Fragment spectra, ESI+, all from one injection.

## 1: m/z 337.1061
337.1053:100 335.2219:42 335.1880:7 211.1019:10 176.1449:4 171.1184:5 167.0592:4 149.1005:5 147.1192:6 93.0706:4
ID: Tentative composition C18H18NaO5+. A better scan would help confirm this. It comes off at 3.7 min.

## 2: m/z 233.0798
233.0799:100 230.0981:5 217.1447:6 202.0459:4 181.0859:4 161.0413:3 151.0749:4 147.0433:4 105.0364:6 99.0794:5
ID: Tentative composition C11H14NaO4+. A better scan would help confirm this. It comes off at 3.7 min.

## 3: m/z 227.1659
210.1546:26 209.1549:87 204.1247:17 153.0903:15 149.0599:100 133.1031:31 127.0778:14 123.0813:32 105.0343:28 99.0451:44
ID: The ion is C13H23O3+. A better scan would help confirm this. It comes off at 3.7 min.

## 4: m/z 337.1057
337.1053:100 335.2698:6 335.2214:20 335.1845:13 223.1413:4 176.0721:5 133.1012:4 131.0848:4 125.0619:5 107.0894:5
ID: Tentative composition C18H18NaO5+. A better scan would help confirm this. It comes off at 3.7 min.

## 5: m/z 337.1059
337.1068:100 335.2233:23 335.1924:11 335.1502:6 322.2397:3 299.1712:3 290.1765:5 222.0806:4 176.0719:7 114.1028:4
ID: Tentative composition C18H18NaO5+. A better scan would help confirm this. It comes off at 3.7 min.

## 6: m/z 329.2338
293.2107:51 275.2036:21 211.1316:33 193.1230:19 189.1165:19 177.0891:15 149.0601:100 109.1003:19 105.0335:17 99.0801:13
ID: Tentative composition C18H33O5+. It comes off at 3.7 min.

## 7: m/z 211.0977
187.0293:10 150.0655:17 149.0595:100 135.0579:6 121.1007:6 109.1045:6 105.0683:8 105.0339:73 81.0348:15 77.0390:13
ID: Ion C11H15O4+, likely [M+H]+ of C11H14O4; structure open. It comes off at 3.7 min.
Chance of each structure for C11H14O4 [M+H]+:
  2-(2-Hydroxyethoxy)ethyl benzoate, O=C(OCCOCCO)c1ccccc1, p=0.38
  2-(methoxymethoxy)ethyl benzoate, COCOCCOC(=O)c1ccccc1, p=0.22
  something else, p=0.40
Fragment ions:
  m/z 149.0595 C9H9O2+ (C2H6O2 lost)
  m/z 121.1007 C9H13+ (C2H2O4 lost)
  m/z 105.0339 C7H5O+
  m/z 81.0348 C5H5O+
  m/z 77.0390 C6H5+

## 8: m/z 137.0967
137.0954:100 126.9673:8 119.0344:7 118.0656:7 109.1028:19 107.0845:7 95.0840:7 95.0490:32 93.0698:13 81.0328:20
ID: The ion is C9H13O+. A better scan would help confirm this. It comes off at 3.8 min.

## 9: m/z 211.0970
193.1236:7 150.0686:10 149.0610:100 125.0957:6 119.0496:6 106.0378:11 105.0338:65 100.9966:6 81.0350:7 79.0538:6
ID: Ion C11H15O4+, likely [M+H]+ of C11H14O4; structure open. A better scan would help confirm this. It comes off at 3.8 min.
Chance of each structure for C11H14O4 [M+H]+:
  2-(2-Hydroxyethoxy)ethyl benzoate, O=C(OCCOCCO)c1ccccc1, p=0.19
  something else, p=0.81
Fragment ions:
  m/z 149.0610 C9H9O2+ (C2H6O2 lost)
  m/z 125.0957 C8H13O+ (C3H2O3 lost)
  m/z 119.0496 C8H7O+ (C3H8O3 lost)
  m/z 105.0338 C7H5O+
  m/z 79.0538 C6H7+

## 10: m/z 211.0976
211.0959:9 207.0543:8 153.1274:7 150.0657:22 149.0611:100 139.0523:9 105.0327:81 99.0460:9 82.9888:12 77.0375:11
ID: Ion C11H15O4+, likely [M+H]+ of C11H14O4; structure open. It comes off at 3.8 min.

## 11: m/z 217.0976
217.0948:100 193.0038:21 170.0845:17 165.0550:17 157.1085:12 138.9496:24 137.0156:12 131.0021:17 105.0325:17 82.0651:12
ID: Small ions: 157.1085 C6H13N4O+, 82.0651 C5H8N+. It comes off at 3.8 min.

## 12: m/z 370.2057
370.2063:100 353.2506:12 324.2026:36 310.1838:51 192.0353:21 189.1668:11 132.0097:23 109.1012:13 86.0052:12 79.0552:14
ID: Tentative composition C19H32NO4S+. A better scan would help confirm this. It comes off at 3.8 min.

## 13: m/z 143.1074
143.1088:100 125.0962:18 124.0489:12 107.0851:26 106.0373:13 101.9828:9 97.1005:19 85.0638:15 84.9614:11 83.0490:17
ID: Losses from the precursor: H2O to 125.0962, 2 H2O to 107.0851. Small ions: 125.0962 C8H13O+. It comes off at 3.8 min.

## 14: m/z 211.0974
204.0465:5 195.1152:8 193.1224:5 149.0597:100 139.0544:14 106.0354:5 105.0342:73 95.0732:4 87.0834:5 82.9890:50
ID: Ion C11H15O4+, likely [M+H]+ of C11H14O4; structure open. Likely class: Benzene and substituted derivatives. It comes off at 3.8 min.
Chance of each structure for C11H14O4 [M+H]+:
  2-(2-Hydroxyethoxy)ethyl benzoate, O=C(OCCOCCO)c1ccccc1, p=0.39
  2-(methoxymethoxy)ethyl benzoate, COCOCCOC(=O)c1ccccc1, p=0.05
  something else, p=0.56
Fragment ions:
  m/z 149.0597 C9H9O2+ (C2H6O2 lost)
  m/z 139.0544 C11H7+ (H8O4 lost)
  m/z 105.0342 C7H5O+

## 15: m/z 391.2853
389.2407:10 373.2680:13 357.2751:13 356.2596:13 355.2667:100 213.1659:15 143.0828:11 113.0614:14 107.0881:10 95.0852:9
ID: Tentative composition C24H39O4+. It comes off at 3.9 min.

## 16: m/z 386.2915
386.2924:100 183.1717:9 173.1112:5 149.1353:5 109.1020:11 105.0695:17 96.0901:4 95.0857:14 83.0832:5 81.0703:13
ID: Tentative composition C21H40NO5+. It comes off at 4.0 min.

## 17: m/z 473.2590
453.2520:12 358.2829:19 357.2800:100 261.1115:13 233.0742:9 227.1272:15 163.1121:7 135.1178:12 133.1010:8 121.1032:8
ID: The ion is C24H41O7S+. A better scan would help confirm this. It comes off at 4.0 min.

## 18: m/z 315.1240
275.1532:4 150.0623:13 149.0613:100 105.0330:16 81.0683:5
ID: Tentatively Diethylene glycol dibenzoate, O=C(OCCOCCOC(=O)c1ccccc1)c1ccccc1 or a related isomer (C18H18O5, [M+H]+). A better scan would help confirm this. It comes off at 4.0 min.
Chance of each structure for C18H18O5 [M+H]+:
  Diethylene glycol dibenzoate, O=C(OCCOCCOC(=O)c1ccccc1)c1ccccc1, p=0.46
  something else, p=0.54
Fragment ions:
  m/z 149.0613 C9H9O2+
  m/z 105.0330 C7H5O+

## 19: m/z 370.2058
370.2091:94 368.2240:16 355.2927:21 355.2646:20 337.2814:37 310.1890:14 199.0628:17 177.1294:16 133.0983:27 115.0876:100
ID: Small ions: 133.0983 C5H13N2O2+, 115.0876 C5H11N2O+. It comes off at 4.0 min.

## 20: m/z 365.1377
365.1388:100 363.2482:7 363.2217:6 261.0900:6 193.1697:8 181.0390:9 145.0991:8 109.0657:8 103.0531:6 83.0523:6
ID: Tentative composition C20H22NaO5+. A better scan would help confirm this. It comes off at 4.0 min.

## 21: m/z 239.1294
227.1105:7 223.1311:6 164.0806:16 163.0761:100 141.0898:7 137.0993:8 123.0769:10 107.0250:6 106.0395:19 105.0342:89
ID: Ion C13H19O4+, likely [M+H]+ of C13H18O4; structure open. It comes off at 4.0 min.
Chance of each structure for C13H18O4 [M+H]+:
  1-(2-hydroxypropoxy)propan-2-yl benzoate, CC(O)COCC(C)OC(=O)c1ccccc1, p=0.10
  something else, p=0.90
Fragment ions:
  m/z 163.0761 C10H11O2+ (C3H8O2 lost)
  m/z 105.0342 C7H5O+

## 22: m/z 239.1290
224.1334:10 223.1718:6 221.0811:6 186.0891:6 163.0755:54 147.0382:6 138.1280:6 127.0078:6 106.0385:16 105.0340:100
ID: Ion C13H19O4+, likely [M+H]+ of C13H18O4; structure open. Likely class: Benzene and substituted derivatives. A better scan would help confirm this. It comes off at 4.0 min.
Chance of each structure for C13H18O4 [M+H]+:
  1-(2-hydroxypropoxy)propan-2-yl benzoate, CC(O)COCC(C)OC(=O)c1ccccc1, p=0.17
  1-(1-hydroxypropan-2-yloxy)propan-2-yl benzoate, CC(CO)OCC(C)OC(=O)c1ccccc1, p=0.08
  2-(2-hydroxypropoxy)propyl benzoate, CC(O)COC(C)COC(=O)c1ccccc1, p=0.08
  3-(3-hydroxypropoxy)propyl benzoate, O=C(OCCCOCCCO)c1ccccc1, p=0.05
  2-(1-hydroxypropan-2-yloxy)propyl benzoate, CC(CO)OC(C)COC(=O)c1ccccc1, p=0.04
  something else, p=0.58
Fragment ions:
  m/z 163.0755 C10H11O2+ (C3H8O2 lost)
  m/z 105.0340 C7H5O+

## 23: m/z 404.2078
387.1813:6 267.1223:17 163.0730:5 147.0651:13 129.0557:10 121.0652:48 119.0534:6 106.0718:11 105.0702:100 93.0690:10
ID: Ion C22H30NO6+, likely [M+NH4]+ of C22H26O6; structure open. It comes off at 4.0 min.
Chance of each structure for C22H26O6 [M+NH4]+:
  Cc1ccc(C2OC3COC(c4ccc(C)cc4)OC3C(C(O)CO)O2)cc1, p=0.33
  Cc1ccccc1C1OC2COC(c3ccccc3C)OC2C(C(O)CO)O1, p=0.08
  Cc1ccc(C2OCC(C(O)C(O)C3COC(c4ccc(C)cc4)O3)O2)cc1, p=0.08
  Cc1ccc(C2OCC(C3OC(c4ccc(C)cc4)OC3C(O)CO)O2)cc1, p=0.05
  something else, p=0.46
Fragment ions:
  m/z 387.1813 C22H27O6+ (NH3 lost)
  m/z 147.0651 C6H11O4+
  m/z 129.0557 C6H9O3+
  m/z 121.0652 C8H9O+
  m/z 105.0702 C8H9+

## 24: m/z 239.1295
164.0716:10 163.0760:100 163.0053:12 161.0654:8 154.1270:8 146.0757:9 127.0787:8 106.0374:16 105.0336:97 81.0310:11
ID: Ion C13H19O4+, likely [M+H]+ of C13H18O4; structure open. Likely class: Benzene and substituted derivatives. It comes off at 4.1 min.
Chance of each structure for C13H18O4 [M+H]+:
  1-(2-hydroxypropoxy)propan-2-yl benzoate, CC(O)COCC(C)OC(=O)c1ccccc1, p=0.10
  something else, p=0.90
Fragment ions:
  m/z 163.0760 C10H11O2+ (C3H8O2 lost)
  m/z 105.0336 C7H5O+

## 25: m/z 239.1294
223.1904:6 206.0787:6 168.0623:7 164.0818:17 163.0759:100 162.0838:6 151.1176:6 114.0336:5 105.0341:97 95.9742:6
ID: Ion C13H19O4+, likely [M+H]+ of C13H18O4; structure open. A better scan would help confirm this. It comes off at 4.1 min.
Chance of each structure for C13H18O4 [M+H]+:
  1-(2-hydroxypropoxy)propan-2-yl benzoate, CC(O)COCC(C)OC(=O)c1ccccc1, p=0.17
  1-(1-hydroxypropan-2-yloxy)propan-2-yl benzoate, CC(CO)OCC(C)OC(=O)c1ccccc1, p=0.08
  2-(2-hydroxypropoxy)propyl benzoate, CC(O)COC(C)COC(=O)c1ccccc1, p=0.08
  3-(3-hydroxypropoxy)propyl benzoate, O=C(OCCCOCCCO)c1ccccc1, p=0.05
  2-(1-hydroxypropan-2-yloxy)propyl benzoate, CC(CO)OC(C)COC(=O)c1ccccc1, p=0.04
  something else, p=0.58
Fragment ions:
  m/z 163.0759 C10H11O2+ (C3H8O2 lost)
  m/z 105.0341 C7H5O+

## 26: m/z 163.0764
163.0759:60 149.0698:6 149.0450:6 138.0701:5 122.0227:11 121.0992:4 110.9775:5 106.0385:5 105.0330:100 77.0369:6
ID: The ion is C10H11O2+. A better scan would help confirm this. It comes off at 4.1 min.
Chance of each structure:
  Allyl benzoate, C=CCOC(=O)c1ccccc1 as [M+H]+, p=0.34
  Benzoylacetone, CC(=O)CC(=O)c1ccccc1 as [M+H]+, p=0.10
  3-hydroxypropyl benzoate, O=C(OCCCO)c1ccccc1 as [M+H-H2O]+, p=0.05
  something else, p=0.51
Fragment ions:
  m/z 163.0759 precursor
  m/z 105.0330 C7H5O+ (C3H6O lost)

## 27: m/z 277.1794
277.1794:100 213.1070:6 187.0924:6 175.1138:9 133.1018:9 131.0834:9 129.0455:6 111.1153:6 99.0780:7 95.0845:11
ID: Tentative composition C15H26NaO3+. A better scan would help confirm this. It comes off at 4.1 min.

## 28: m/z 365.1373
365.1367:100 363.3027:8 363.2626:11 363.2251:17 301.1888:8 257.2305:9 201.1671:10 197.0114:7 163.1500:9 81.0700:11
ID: Tentative composition C20H22NaO5+. It comes off at 4.1 min.

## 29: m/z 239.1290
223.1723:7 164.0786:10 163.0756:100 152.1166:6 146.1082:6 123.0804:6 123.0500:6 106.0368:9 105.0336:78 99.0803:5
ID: Ion C13H19O4+, likely [M+H]+ of C13H18O4; structure open. A better scan would help confirm this. It comes off at 4.1 min.
Chance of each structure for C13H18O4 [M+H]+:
  1-(2-hydroxypropoxy)propan-2-yl benzoate, CC(O)COCC(C)OC(=O)c1ccccc1, p=0.30
  3-(3-hydroxypropoxy)propyl benzoate, O=C(OCCCOCCCO)c1ccccc1, p=0.11
  2-(2-hydroxypropoxy)propyl benzoate, CC(O)COC(C)COC(=O)c1ccccc1, p=0.05
  1-(1-hydroxypropan-2-yloxy)propan-2-yl benzoate, CC(CO)OCC(C)OC(=O)c1ccccc1, p=0.05
  2-(1-hydroxypropan-2-yloxy)propyl benzoate, CC(CO)OC(C)COC(=O)c1ccccc1, p=0.03
  something else, p=0.46
Fragment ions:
  m/z 163.0756 C10H11O2+ (C3H8O2 lost)
  m/z 123.0804 C8H11O+
  m/z 105.0336 C7H5O+
  m/z 99.0803 C6H11O+

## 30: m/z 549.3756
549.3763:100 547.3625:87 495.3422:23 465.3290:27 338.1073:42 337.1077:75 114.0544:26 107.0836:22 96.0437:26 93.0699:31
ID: Losses from the precursor: 3 H2O to 495.3422. Small ions: 93.0699 C7H9+. It comes off at 4.1 min.

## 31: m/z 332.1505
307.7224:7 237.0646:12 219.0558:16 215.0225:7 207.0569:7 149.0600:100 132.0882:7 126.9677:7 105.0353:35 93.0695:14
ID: The ion is C18H22NO5+. It comes off at 4.1 min.
Chance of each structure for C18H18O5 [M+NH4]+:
  Diethylene glycol dibenzoate, O=C(OCCOCCOC(=O)c1ccccc1)c1ccccc1, p=0.20
  something else, p=0.80
Fragment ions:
  m/z 237.0646 C11H11NO5+•
  m/z 149.0600 C9H9O2+
  m/z 93.0695 C7H9+

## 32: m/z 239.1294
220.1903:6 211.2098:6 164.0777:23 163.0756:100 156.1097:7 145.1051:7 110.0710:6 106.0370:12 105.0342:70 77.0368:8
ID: Ion C13H19O4+, likely [M+H]+ of C13H18O4; structure open. A better scan would help confirm this. It comes off at 4.1 min.
Chance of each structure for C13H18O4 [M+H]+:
  1-(2-hydroxypropoxy)propan-2-yl benzoate, CC(O)COCC(C)OC(=O)c1ccccc1, p=0.16
  1-(1-hydroxypropan-2-yloxy)propan-2-yl benzoate, CC(CO)OCC(C)OC(=O)c1ccccc1, p=0.07
  2-(2-hydroxypropoxy)propyl benzoate, CC(O)COC(C)COC(=O)c1ccccc1, p=0.07
  3-(3-hydroxypropoxy)propyl benzoate, O=C(OCCCOCCCO)c1ccccc1, p=0.05
  2-(1-hydroxypropan-2-yloxy)propyl benzoate, CC(CO)OC(C)COC(=O)c1ccccc1, p=0.04
  something else, p=0.61
Fragment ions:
  m/z 163.0756 C10H11O2+ (C3H8O2 lost)
  m/z 105.0342 C7H5O+

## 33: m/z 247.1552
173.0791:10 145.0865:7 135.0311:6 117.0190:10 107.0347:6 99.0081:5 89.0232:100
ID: Ion C12H23O5+, likely [M+H]+ of C12H22O5; structure open. A better scan would help confirm this. It comes off at 4.1 min.
Chance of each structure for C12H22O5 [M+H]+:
  butyl 2-(2-butoxy-2-oxoethoxy)acetate, CCCCOC(=O)COCC(=O)OCCCC, p=0.18
  dibutyl (s)-malate, CCCCOC(=O)CC(O)C(=O)OCCCC, p=0.09
  something else, p=0.73
Fragment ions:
  m/z 145.0865 C7H13O3+
  m/z 117.0190 C4H5O4+
  m/z 107.0347 C3H7O4+
  m/z 99.0081 C4H3O3+
  m/z 89.0232 C3H5O3+

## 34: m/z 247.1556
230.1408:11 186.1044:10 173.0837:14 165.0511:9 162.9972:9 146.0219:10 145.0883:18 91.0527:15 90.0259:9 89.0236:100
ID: Ion C12H23O5+, likely [M+H]+ of C12H22O5; structure open. A better scan would help confirm this. It comes off at 4.2 min.
Chance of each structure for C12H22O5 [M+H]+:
  butyl 2-(2-butoxy-2-oxoethoxy)acetate, CCCCOC(=O)COCC(=O)OCCCC, p=0.18
  dibutyl (s)-malate, CCCCOC(=O)CC(O)C(=O)OCCCC, p=0.09
  something else, p=0.73
Fragment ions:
  m/z 89.0236 C3H5O3+

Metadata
Species: Homo sapiens
Mass spectrometer: maXis
Study design: Fecal metabolomics of infants, comparing those who responded to rotavirus vaccine with those who did not. Stool extracts were profiled by untargeted LC-MS/MS alongside blanks and pooled QC samples.
Treatment: antibiotic use: Never
Clinical group: rotavirus vaccine responder
Extract: 90% ethanol
Cesarean delivery: No
Material: stool
Study: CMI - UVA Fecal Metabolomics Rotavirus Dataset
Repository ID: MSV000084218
